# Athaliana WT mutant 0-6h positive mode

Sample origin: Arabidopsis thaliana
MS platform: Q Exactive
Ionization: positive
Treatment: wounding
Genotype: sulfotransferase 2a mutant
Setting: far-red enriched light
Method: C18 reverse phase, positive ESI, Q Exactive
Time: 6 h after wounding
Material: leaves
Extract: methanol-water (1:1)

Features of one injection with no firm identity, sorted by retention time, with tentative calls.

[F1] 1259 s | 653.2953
579.260,999 (C34H35N4O5+ (loss of C3H6O2))
653.296,804 (precursor)
391.191,373
377.176,342
405.207,281
551.265,276 (C33H35N4O4+)
451.248,262
407.223,255
421.238,246
535.269,235
465.228,229
449.197,204
463.212,202
503.243,199
393.207,194
392.199,182
406.215,166
389.175,162 (C25H25O4+)
590.252,155 (C35H34N4O5+•)
622.279,145 (C36H38N4O6+•)
419.222,140
363.160,137 (C23H23O4+)
475.213,129
375.160,113
538.294,109 (C33H38N4O3+•)
523.270,104
433.238,102 (C28H33O4+)
509.291,102
421.203,101
621.269,100 (C36H37N4O6+ (loss of CH4O))
390.182,99 (C23H24N3O3+)
376.167,99 (C22H22N3O3+)
449.233,98
420.230,95 (C25H30N3O3+)
378.183,95
379.191,94 (C24H27O4+)
Annotation?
Likely formula C37H40N4O7 ([M+H]+, ion C37H41N4O7+). Class: Tetrapyrroles and derivatives.
Possible structures for C37H40N4O7 [M+H]+ (probability): CCC1=C(C)C2=NC1=CC1=NC3=C(C4=NC(=CC5=NC(=C2)C(CC)=C5C)C(C)C4CCC(=O)OC)C(OC)(C(=O)OC)OC(=O)C3=C1C (in silico) (0.06); C=Cc1c2[nH]c(c1C)C=C1N=C(C(=C(O)C(=O)OC)C3=NC(=CC4=NC(=C2)C(C)=C4CC)C(C)=C3C(=O)OC)C(CCC(=O)OC)C1C (0.04); something else (0.90)

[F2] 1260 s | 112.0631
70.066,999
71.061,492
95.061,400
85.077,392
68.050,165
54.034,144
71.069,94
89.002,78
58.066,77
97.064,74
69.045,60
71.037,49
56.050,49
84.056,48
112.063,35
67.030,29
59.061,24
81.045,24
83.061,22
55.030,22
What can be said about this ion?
Small ions: 95.061 C5H7N2+, 71.061 C3H7N2+, 70.066 C4H8N+, 69.045 C3H5N2+, 68.050 C4H6N+, 58.066 C3H8N+, 54.034 C3H4N+. Possible markers: 70.066 (proline immonium).

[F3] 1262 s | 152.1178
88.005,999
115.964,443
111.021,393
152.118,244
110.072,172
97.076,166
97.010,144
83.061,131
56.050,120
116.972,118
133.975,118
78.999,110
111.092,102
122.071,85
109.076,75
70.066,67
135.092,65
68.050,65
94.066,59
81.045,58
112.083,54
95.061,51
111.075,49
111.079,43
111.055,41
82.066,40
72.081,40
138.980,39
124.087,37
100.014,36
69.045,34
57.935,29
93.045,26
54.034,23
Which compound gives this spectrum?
Ion formula probably C8H14N3+. Some main peaks are unassigned, so the spectrum may be mixed.

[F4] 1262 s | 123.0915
82.053,999
123.092,563 (precursor)
81.045,224 (C4H5N2+ (loss of C3H6))
54.035,167 (C3H4N+ (loss of C4H7N))
96.056,123
95.061,104 (C5H7N2+ (loss of C2H4))
55.030,83 (C2H3N2+ (loss of C5H8))
96.064,68
80.050,63 (C5H6N+ (loss of C2H5N))
68.050,56 (C4H6N+ (loss of C3H5N))
55.038,36
106.066,35
96.081,33
83.048,32
69.045,32
81.058,30
56.050,28
79.055,27
70.066,26
67.030,23
55.055,23
97.077,21
83.037,21
82.029,21
108.069,20
Best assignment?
Likely formula C7H10N2 ([M+H]+, ion C7H11N2+).
Possible structures for C7H10N2 [M+H]+ (probability): N-prop-2-enyl-1H-pyrrol-2-amine, C=CCNc1ccc[nH]1 (0.13); N-prop-2-enyl-1H-pyrrol-3-amine, C=CCNc1cc[nH]c1 (0.11); N-prop-2-enylpyrrol-1-amine, C=CCNn1cccc1 (0.04); something else (0.72)

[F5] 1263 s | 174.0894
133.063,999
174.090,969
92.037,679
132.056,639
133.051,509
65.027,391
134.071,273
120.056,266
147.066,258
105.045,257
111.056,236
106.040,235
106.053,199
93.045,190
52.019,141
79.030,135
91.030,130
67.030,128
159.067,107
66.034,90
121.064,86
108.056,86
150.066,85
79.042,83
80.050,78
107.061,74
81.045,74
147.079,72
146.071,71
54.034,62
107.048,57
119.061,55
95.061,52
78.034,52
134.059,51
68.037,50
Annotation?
Small ions: 146.071 C8H8N3+, 134.071 C7H8N3+, 132.056 C7H6N3+, 120.056 C6H6N3+, 119.061 C7H7N2+, 111.056 C5H7N2O+, 108.056 C5H6N3+, 107.061 C6H7N2+, 106.040 C5H4N3+, 105.045 C6H5N2+, 95.061 C5H7N2+, 81.045 C4H5N2+, 80.050 C5H6N+, 78.034 C5H4N+, 67.030 C3H3N2+, 66.034 C4H4N+, 54.034 C3H4N+, 52.019 C3H2N+.

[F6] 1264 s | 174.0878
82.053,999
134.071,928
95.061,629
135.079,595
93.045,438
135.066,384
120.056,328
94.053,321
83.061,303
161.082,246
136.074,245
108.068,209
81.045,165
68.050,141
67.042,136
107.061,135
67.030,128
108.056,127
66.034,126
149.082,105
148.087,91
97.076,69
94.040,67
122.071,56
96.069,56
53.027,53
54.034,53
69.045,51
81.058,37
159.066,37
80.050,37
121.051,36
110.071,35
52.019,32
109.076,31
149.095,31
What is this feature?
Precursor loses 3 H2O to 120.056. Small ions: 122.071 C6H8N3+, 108.056 C5H6N3+, 107.061 C6H7N2+, 97.076 C5H9N2+, 95.061 C5H7N2+, 83.061 C4H7N2+, 81.045 C4H5N2+, 69.045 C3H5N2+, 68.050 C4H6N+, 67.030 C3H3N2+, 66.034 C4H4N+, 54.034 C3H4N+.

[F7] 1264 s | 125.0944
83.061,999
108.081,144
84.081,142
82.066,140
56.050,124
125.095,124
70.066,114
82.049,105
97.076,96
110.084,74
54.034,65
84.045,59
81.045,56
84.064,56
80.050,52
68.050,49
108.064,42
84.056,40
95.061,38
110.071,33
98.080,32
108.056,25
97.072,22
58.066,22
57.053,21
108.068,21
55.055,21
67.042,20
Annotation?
Small ions: 97.076 C5H9N2+, 84.081 C5H10N+, 83.061 C4H7N2+, 82.066 C5H8N+, 81.045 C4H5N2+, 80.050 C5H6N+, 70.066 C4H8N+, 56.050 C3H6N+, 54.034 C3H4N+.

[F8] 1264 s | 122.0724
82.053,999
81.045,154 (C4H5N2+ (loss of C2H3N))
54.034,112 (C3H4N+ (loss of C3H4N2))
96.056,75 (C4H6N3+ (loss of C2H2))
95.061,59 (C5H7N2+ (loss of HCN))
96.064,53
68.050,47 (C4H6N+ (loss of C2H2N2))
96.081,44
55.038,35
80.050,33
106.065,28
108.056,26
67.042,24
83.056,23
69.045,23
55.030,22
108.068,21
What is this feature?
Likely formula C6H7N3 ([M+H]+, ion C6H8N3+).

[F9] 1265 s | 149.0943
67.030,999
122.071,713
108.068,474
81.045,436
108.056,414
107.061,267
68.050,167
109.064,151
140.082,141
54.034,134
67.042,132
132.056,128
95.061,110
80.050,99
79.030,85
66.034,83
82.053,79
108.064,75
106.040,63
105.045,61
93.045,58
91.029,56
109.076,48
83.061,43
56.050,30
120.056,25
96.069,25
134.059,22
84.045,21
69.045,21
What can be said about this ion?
Small ions: 122.071 C6H8N3+, 108.056 C5H6N3+, 107.061 C6H7N2+, 106.040 C5H4N3+, 105.045 C6H5N2+, 95.061 C5H7N2+, 93.045 C5H5N2+, 91.029 C5H3N2+, 81.045 C4H5N2+, 80.050 C5H6N+, 79.030 C4H3N2+.

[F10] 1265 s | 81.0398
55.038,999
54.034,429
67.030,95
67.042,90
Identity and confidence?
No annotation.

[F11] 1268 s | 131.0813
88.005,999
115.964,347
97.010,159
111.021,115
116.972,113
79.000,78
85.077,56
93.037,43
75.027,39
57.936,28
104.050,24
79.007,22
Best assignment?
Ion formula probably C5H11N2O2+. This ion alone may not settle the call. Some main peaks are unassigned, so the spectrum may be mixed.

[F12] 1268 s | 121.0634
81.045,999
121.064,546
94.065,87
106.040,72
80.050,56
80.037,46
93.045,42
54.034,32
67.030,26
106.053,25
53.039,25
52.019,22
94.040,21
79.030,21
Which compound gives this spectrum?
Small ions: 106.040 C5H4N3+, 81.045 C4H5N2+, 80.050 C5H6N+.

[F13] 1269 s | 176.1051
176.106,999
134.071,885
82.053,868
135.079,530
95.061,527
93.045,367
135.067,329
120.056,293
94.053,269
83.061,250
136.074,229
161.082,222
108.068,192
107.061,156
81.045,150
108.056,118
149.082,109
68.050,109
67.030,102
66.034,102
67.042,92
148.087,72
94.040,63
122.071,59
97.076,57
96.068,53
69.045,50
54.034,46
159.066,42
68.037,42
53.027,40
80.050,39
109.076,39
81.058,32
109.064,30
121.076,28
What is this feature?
Small ions: 148.087 C8H10N3+, 134.071 C7H8N3+, 122.071 C6H8N3+, 120.056 C6H6N3+, 108.056 C5H6N3+, 107.061 C6H7N2+, 97.076 C5H9N2+, 83.061 C4H7N2+, 69.045 C3H5N2+, 68.050 C4H6N+, 66.034 C4H4N+, 54.034 C3H4N+.

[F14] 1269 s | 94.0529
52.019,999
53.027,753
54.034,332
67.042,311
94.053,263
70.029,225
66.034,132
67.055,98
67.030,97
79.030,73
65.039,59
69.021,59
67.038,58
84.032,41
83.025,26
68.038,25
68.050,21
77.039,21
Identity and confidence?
Precursor loses HCN to 67.042. Small ions: 79.030 C4H3N2+, 67.030 C3H3N2+, 66.034 C4H4N+, 65.039 C5H5+, 54.034 C3H4N+, 52.019 C3H2N+.

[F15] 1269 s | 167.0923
125.082,999 (C5H9N4+ (loss of C2H2O))
167.093,199 (precursor)
125.090,191
150.103,188
109.076,171 (C6H9N2+ (loss of CH2N2O))
124.087,127 (C6H10N3+ (loss of HNCO))
56.050,84 (C3H6N+)
126.103,78
110.084,77
83.061,77 (C4H7N2+ (loss of C3H4N2O))
112.087,71 (C5H10N3+ (loss of C2HNO))
59.061,67 (C2H7N2+)
68.050,64 (C4H6N+ (loss of C3H5N3O))
82.066,63 (C5H8N+ (loss of C2H3N3O))
98.072,56 (C4H8N3+ (loss of C3H3NO))
84.081,51 (C5H10N+ (loss of C2HN3O))
70.066,51 (C4H8N+ (loss of C3H3N3O))
111.092,50 (C6H11N2+ (loss of CN2O))
110.072,50 (C5H8N3+ (loss of C2H3NO))
97.076,45 (C5H9N2+ (loss of C2H2N2O))
85.077,41 (C4H9N2+ (loss of C3H2N2O))
84.056,40 (C3H6N3+ (loss of C4H5NO))
95.061,39
126.066,34
81.045,33
108.056,32
108.064,32
136.063,30
138.103,28
123.092,28
108.068,27
58.066,27
69.045,25
107.061,22
122.071,22
80.050,22
Identity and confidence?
Likely formula C7H10N4O ([M+H]+, ion C7H11N4O+). Class: Organonitrogen compounds.
Possible structures for C7H10N4O [M+H]+ (probability): CC(=O)Nc1nc(C)nc(C)n1 (in silico) (0.09); CC(=O)Nc1nnc(C)c(C)n1 (in silico) (0.05); N-(4-amino-2-methylpyrimidin-5-yl)acetamide, CC(=O)Nc1cnc(C)nc1N (0.04); something else (0.82)
